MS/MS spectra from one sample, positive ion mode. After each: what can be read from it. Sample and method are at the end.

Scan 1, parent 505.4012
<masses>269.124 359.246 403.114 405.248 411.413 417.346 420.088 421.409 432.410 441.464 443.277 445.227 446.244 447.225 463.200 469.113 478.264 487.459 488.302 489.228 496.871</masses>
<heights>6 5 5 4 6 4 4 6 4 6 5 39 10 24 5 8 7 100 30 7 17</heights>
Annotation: Ion formula probably C30H53N2O4+. A better scan would help confirm this. Retention 5186 s.

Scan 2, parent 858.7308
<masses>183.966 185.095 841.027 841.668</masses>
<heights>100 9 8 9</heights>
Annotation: Ion formula probably C50H101NO7P+. This ion alone may not settle the call. Retention 5195 s.

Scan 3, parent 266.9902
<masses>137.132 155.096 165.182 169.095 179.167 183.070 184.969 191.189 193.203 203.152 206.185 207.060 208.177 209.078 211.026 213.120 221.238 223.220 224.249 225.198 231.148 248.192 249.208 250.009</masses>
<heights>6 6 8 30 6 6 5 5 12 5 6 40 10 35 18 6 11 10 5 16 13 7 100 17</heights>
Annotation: Likely inorganic or metal-containing ion. A better scan would help confirm this. (p = 0.78). Retention 5177 s.

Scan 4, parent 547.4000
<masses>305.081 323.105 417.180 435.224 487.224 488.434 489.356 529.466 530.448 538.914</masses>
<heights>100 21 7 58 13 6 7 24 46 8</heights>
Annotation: Composition C33H55O6+; not identified further. A better scan would help confirm this. Some main peaks are unassigned, so the spectrum may be mixed. Retention 5205 s.

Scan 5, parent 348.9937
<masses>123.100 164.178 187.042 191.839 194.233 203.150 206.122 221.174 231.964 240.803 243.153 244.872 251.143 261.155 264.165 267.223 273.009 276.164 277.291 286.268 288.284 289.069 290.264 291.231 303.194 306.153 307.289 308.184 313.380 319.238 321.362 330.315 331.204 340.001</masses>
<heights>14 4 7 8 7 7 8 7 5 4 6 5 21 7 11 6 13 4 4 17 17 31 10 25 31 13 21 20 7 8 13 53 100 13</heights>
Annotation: Likely inorganic or metal-containing ion. A better scan would help confirm this. (p = 0.78). Retention 5196 s.

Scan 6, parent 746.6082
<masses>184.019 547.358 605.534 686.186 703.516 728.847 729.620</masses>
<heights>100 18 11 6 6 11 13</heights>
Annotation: Ion formula probably C42H85NO7P+. A better scan would help confirm this. Some main peaks are unassigned, so the spectrum may be mixed. Retention 5214 s.

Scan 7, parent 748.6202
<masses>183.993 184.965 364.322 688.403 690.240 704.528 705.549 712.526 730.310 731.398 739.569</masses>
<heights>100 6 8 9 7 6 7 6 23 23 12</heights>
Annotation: Ion formula probably C42H87NO7P+. A better scan would help confirm this. Retention 5248 s.

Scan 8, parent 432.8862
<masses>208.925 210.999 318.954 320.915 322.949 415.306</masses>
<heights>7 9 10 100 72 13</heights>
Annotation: Likely inorganic or metal-containing ion. A better scan would help confirm this. (p = 0.78). Retention 5228 s.

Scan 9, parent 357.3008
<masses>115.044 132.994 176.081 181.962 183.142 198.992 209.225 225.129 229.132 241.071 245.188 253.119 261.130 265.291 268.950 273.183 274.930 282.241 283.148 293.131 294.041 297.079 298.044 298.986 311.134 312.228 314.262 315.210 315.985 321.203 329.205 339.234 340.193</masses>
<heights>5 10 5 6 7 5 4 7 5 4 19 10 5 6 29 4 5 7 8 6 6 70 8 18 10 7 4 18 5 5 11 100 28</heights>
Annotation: Ion formula probably C21H41O4+. A better scan would help confirm this. Retention 5230 s.

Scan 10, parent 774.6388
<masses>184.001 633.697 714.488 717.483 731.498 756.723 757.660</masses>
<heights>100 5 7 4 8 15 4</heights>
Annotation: A weak lead: PC O-36:1, C44H88NO7P, [M+H]+. A better scan would help confirm this. (p = 0.69). Retention 5189 s.
Peak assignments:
- 184.001 C3H7NO6P+

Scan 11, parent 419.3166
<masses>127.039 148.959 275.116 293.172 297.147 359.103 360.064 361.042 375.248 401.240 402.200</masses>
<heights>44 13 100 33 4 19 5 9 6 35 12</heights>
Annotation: Ion formula probably C26H43O4+. A better scan would help confirm this. Some main peaks are unassigned, so the spectrum may be mixed. Retention 5188 s.

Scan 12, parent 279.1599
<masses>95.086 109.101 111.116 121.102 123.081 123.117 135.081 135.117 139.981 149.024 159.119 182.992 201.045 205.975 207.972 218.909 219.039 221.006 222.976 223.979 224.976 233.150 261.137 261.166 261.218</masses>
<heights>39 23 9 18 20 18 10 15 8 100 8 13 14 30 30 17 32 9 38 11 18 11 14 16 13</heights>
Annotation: Composition C16H23O4+; not identified further. Retention 5228 s.

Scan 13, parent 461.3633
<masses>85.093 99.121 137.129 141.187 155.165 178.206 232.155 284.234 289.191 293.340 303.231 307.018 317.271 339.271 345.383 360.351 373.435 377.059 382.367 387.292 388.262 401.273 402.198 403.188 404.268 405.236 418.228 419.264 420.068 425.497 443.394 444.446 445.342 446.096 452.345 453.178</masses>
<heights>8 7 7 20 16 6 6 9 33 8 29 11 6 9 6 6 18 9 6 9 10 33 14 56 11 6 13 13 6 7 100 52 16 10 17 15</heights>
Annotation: Ion formula probably C29H49O4+. Retention 5208 s.

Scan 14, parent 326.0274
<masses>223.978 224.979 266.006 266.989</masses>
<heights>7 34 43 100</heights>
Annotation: Likely inorganic or metal-containing ion. A better scan would help confirm this. (p = 0.78). Retention 5210 s.

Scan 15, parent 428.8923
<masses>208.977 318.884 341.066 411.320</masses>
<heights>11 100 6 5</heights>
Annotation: Composition C9H16Cl6O4P+; not identified further. A better scan would help confirm this. Retention 5199 s.

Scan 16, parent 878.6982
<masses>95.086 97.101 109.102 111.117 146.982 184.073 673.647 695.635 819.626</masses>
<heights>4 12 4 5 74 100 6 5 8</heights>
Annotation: Ion formula probably C50H98NNaO7P+. This ion alone may not settle the call. (p = 0.70). Retention 5245 s.
Peak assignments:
- 819.626 C47H89NaO7P+ loss of C3H9N
- 146.982 C2H5NaO4P+
- 111.117 C8H15+
- 109.102 C8H13+
- 97.101 C7H13+
- 95.086 C7H11+

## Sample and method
Source: Homo sapiens
Instrument: LTQ Orbitrap Velos
Material: cultured lung cells, lipid extract
Time: 12 h
Treatment: mock infection
Method: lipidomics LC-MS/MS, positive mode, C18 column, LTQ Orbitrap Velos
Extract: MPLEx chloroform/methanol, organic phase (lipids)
Strain: Calu-3
Project: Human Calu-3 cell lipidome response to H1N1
Keywords: omics, lipidomics, H7N9
Repository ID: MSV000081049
